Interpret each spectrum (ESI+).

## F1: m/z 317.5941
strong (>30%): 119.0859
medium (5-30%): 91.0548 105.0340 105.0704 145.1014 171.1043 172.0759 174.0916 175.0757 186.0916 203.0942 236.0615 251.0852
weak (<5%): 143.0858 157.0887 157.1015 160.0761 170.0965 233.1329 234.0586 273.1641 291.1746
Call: Low-mass fragments fit 105.0704 C8H9+, 91.0548 C7H7+. No formula scored well. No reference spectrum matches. tR 28.1 min.

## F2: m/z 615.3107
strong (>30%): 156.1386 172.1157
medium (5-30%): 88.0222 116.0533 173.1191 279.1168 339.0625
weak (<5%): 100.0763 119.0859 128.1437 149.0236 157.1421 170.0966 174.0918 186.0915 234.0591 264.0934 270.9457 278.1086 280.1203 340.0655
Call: Candidate ion formulas, none certain: C33H47N2O7S+, score 0.19. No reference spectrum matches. tR 28.0 min.

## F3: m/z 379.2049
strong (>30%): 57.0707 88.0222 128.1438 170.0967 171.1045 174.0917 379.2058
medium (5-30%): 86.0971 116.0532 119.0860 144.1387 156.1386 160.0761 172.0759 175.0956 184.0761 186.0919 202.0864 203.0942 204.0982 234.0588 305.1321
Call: Low-mass fragments fit 128.1438 C8H18N+, 119.0860 C9H11+, 86.0971 C5H12N+, 57.0707 C4H9+. Candidate ion formulas, none certain: C20H31N2O3S+, score 0.12. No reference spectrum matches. tR 28.0 min.

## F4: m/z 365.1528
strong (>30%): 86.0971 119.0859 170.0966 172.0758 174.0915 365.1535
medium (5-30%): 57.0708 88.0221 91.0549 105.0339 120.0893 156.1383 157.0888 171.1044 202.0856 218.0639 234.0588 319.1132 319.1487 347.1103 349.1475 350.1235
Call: Losses from the precursor: CH2O2 to 319.1487, C2H6O to 319.1132. Low-mass fragments fit 119.0859 C9H11+, 91.0549 C7H7+, 86.0971 C5H12N+, 57.0708 C4H9+. Often a marker: 91.0549 (benzyl or tropylium), 86.0971 (leucine or isoleucine immonium); isomers are possible. No formula scored well. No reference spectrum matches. tR 28.1 min.

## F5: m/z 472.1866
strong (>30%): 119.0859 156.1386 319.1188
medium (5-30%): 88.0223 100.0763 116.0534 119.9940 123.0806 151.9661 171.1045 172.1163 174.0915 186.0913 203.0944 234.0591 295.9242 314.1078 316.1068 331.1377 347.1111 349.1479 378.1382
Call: Low-mass fragments fit 119.0859 C9H11+, 100.0763 C5H10NO+. No formula scored well. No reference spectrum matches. tR 28.0 min.

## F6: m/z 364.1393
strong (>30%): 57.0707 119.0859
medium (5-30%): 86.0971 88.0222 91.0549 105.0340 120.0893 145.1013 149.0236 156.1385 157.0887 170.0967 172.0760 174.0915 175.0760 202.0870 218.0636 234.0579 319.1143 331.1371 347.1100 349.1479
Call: Best ion formula, uncertain: C18H22NO7+. tR 28.1 min.
Peaks: m/z 57.0707 C4H9+; m/z 86.0971 C5H12N+; m/z 91.0549 C7H7+; m/z 105.0340 C7H5O+; m/z 119.0859 C9H11+; m/z 145.1013 C11H13+; m/z 149.0236 C8H5O3+; m/z 172.0760 C11H10NO+; m/z 175.0760 C11H11O2+; m/z 202.0870 C12H12NO2+

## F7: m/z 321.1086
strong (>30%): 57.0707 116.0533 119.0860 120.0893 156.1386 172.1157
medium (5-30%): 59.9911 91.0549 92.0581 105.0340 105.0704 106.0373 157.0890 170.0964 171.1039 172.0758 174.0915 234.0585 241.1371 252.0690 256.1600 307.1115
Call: Low-mass fragments fit 119.0860 C9H11+, 105.0704 C8H9+, 91.0549 C7H7+, 57.0707 C4H9+. Often a marker: 91.0549 (benzyl or tropylium); isomers are possible. No formula scored well. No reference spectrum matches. tR 28.0 min.

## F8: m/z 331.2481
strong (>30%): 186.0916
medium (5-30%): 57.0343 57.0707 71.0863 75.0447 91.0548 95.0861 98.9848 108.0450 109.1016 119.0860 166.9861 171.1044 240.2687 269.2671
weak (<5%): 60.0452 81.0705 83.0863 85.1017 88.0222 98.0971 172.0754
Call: Low-mass fragments fit 119.0860 C9H11+, 109.1016 C8H13+, 108.0450 C6H6NO+, 95.0861 C7H11+, 91.0548 C7H7+, 75.0447 C3H7O2+, 71.0863 C5H11+, 57.0707 C4H9+, 57.0343 C3H5O+. No formula scored well. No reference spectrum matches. tR 28.0 min.

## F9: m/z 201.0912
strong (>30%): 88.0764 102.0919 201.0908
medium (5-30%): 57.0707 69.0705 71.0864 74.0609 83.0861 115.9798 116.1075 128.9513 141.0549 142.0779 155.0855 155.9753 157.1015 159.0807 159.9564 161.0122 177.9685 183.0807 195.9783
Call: Best ion formula, uncertain: C13H13O2+. The call may need more than this one scan. tR 28.0 min.

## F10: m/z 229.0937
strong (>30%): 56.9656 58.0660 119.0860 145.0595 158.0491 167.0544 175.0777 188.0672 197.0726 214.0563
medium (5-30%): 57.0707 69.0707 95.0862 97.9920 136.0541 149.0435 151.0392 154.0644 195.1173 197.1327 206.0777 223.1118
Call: Low-mass fragments fit 119.0860 C9H11+, 95.0862 C7H11+, 69.0707 C5H9+, 58.0660 C3H8N+, 57.0707 C4H9+. No formula scored well. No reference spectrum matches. tR 28.0 min.

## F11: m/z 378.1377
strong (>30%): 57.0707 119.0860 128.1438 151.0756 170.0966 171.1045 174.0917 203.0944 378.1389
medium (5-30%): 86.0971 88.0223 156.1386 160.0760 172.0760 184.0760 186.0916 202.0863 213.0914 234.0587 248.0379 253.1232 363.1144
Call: Candidate ion formulas, none certain: C19H24NO5S+, score 0.75; C13H25NNaO10+, score 0.25. The first would be C19H23NO5S as [M+H]+. Assuming C19H24NO5S+: fragments: 253.1232 C17H17O2+, 248.0379 C12H10NO3S+, 234.0587 C12H12NO2S+, 213.0914 C14H13O2+, 186.0916 C12H12NO+, 184.0760 C12H10NO+, 172.0760 C11H10NO+, 160.0760 C10H10NO+, 156.1386 C9H18NO+, 151.0756 C9H11O2+, 128.1438 C8H18N+, 119.0860 C9H11+, 88.0223 C3H6NS+, 86.0971 C5H12N+, 57.0707 C4H9+. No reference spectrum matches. tR 28.0 min.

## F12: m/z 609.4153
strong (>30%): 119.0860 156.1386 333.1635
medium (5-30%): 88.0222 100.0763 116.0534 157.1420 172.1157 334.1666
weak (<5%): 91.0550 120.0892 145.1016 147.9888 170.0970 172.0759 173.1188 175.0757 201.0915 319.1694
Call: Low-mass fragments fit 119.0860 C9H11+, 100.0763 C5H10NO+. No formula scored well. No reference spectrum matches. tR 28.0 min.

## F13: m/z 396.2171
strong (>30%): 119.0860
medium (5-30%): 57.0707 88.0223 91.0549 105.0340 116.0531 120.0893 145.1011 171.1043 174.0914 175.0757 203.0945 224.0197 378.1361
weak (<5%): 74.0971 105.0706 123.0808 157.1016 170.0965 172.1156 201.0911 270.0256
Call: Low-mass fragments fit 119.0860 C9H11+, 91.0549 C7H7+, 57.0707 C4H9+. No formula scored well. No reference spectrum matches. tR 28.0 min.

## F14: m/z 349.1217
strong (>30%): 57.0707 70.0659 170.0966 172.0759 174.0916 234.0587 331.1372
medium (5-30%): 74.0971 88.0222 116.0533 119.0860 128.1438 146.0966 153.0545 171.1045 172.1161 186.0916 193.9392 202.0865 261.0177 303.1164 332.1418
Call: [M+H]+ of C17H20N2O4S; best candidate, uncertain: CN(C)c1cccc2c(S(=O)(=O)N3CCCC3C(=O)O)cccc12. Likely class: Naphthalenes. tR 28.1 min.
Peaks: m/z 57.0707 C4H9+; m/z 70.0659 C4H8N+; m/z 74.0971 C4H12N+; m/z 88.0222 C3H6NS+; m/z 116.0533 C5H10NS+; m/z 119.0860 C9H11+; m/z 146.0966 C10H12N+; m/z 153.0545 C8H9O3+; m/z 172.0759 C11H10NO+; m/z 186.0916 C12H12NO+; m/z 202.0865 C12H12NO2+; m/z 234.0587 C12H12NO2S+
Structure candidates for C17H20N2O4S [M+H]+, most likely first: CN(C)c1cccc2c(S(=O)(=O)N3CCCC3C(=O)O)cccc12 (0.53); something else (0.47)

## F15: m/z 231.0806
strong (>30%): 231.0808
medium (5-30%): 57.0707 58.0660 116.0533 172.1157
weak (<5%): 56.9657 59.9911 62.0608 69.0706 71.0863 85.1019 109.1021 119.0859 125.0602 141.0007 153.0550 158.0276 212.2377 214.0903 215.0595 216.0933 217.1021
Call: Low-mass fragments fit 125.0602 C7H9O2+, 71.0863 C5H11+, 62.0608 C2H8NO+, 58.0660 C3H8N+, 57.0707 C4H9+. Candidate ion formulas, none certain: C9H15N2O3S+, score 0.21. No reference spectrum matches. tR 28.0 min.

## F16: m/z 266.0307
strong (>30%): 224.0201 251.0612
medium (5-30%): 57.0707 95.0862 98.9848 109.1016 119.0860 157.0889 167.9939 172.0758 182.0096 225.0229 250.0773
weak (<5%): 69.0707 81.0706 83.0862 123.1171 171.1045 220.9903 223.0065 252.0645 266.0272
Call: Best ion formula, uncertain: C12H12NO2S2+. The call may need more than this one scan. tR 28.0 min.
Peaks: m/z 81.0706 C6H9+; m/z 119.0860 C9H11+; m/z 167.9939 C7H6NS2+ (loss of C5H6O2); m/z 172.0758 C11H10NO+ (loss of CH2OS2); m/z 182.0096 C8H8NS2+ (loss of C4H4O2); m/z 224.0201 C10H10NOS2+ (loss of C2H2O)
Structure candidates for C12H11NO2S2 [M+H]+, most likely first: 3-(1,3-Benzothiazol-2-ylthio)pentane-2,4-dione, CC(=O)C(Sc1nc2ccccc2s1)C(C)=O (0.32); something else (0.68)

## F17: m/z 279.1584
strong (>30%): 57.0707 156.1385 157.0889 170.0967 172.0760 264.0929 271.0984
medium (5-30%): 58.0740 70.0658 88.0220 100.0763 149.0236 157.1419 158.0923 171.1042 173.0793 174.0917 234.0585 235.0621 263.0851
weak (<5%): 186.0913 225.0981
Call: The ion is C16H23O4+. This scan alone may not settle the call. Much of the strong signal is not assigned to this ion. tR 28.1 min.

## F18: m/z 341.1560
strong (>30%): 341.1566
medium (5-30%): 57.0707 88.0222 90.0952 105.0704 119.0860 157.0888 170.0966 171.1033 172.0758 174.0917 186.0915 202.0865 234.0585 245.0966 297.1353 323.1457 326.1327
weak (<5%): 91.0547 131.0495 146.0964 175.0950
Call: Losses from the precursor: H2O to 323.1457. Low-mass fragments fit 119.0860 C9H11+, 105.0704 C8H9+, 91.0547 C7H7+, 57.0707 C4H9+. No formula scored well. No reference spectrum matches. tR 28.0 min.

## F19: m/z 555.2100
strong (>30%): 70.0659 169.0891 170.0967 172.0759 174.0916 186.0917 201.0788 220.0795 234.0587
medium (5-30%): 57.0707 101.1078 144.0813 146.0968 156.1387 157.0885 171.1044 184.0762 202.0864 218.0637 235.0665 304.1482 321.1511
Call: [M+H]+ of C28H34N4O4S2; a weak lead is CN(C)c1cccc2c(S(=O)(=O)NCCCCNS(=O)(=O)c3cccc4c(N(C)C)cccc34)cccc12 or something close to it. tR 28.0 min.
Peaks: m/z 57.0707 C4H9+; m/z 70.0659 C4H8N+; m/z 101.1078 C5H13N2+; m/z 144.0813 C10H10N+; m/z 146.0968 C10H12N+; m/z 156.1387 C9H18NO+; m/z 157.0885 C11H11N+•; m/z 169.0891 C12H11N+•; m/z 172.0759 C11H10NO+; m/z 186.0917 C12H12NO+; m/z 201.0788 C10H9N4O+; m/z 218.0637 C12H12NOS+; m/z 220.0795 C12H14NOS+; m/z 234.0587 C12H12NO2S+; m/z 235.0665 C10H11N4OS+; m/z 304.1482 C16H22N3OS+; m/z 321.1511 C21H21O3+
Structure candidates for C28H34N4O4S2 [M+H]+, most likely first: CN(C)c1cccc2c(S(=O)(=O)NCCCCNS(=O)(=O)c3cccc4c(N(C)C)cccc34)cccc12 (0.37); CN(C)c1cccc2c(S(=O)(=O)N(CCCCN)S(=O)(=O)c3cccc4c(N(C)C)cccc34)cccc12 (0.06); something else (0.57)

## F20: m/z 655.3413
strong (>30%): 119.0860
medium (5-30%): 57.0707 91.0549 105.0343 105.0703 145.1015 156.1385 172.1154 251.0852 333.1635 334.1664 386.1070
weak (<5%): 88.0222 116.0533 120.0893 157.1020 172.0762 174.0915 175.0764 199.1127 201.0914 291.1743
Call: Low-mass fragments fit 145.1015 C11H13+, 119.0860 C9H11+, 105.0703 C8H9+, 91.0549 C7H7+, 57.0707 C4H9+. No formula scored well. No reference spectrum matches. tR 28.0 min.

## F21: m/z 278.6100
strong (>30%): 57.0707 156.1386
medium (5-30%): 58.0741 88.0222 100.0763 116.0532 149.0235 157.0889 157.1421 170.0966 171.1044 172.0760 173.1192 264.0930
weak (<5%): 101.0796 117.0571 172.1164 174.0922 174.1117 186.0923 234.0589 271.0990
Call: Low-mass fragments fit 57.0707 C4H9+. No formula scored well. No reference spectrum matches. tR 28.0 min.

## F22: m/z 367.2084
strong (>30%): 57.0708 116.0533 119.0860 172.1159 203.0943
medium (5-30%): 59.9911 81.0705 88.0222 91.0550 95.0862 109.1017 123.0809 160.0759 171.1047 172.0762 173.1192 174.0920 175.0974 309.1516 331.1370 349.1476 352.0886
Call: Low-mass fragments fit 123.0809 C8H11O+, 119.0860 C9H11+, 109.1017 C8H13+, 95.0862 C7H11+, 91.0550 C7H7+, 81.0705 C6H9+, 57.0708 C4H9+. No formula scored well. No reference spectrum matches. tR 28.0 min.

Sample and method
Source given for the study: environmental samples
Method: amino acid targeted analysis
Material: fracking fluid
Data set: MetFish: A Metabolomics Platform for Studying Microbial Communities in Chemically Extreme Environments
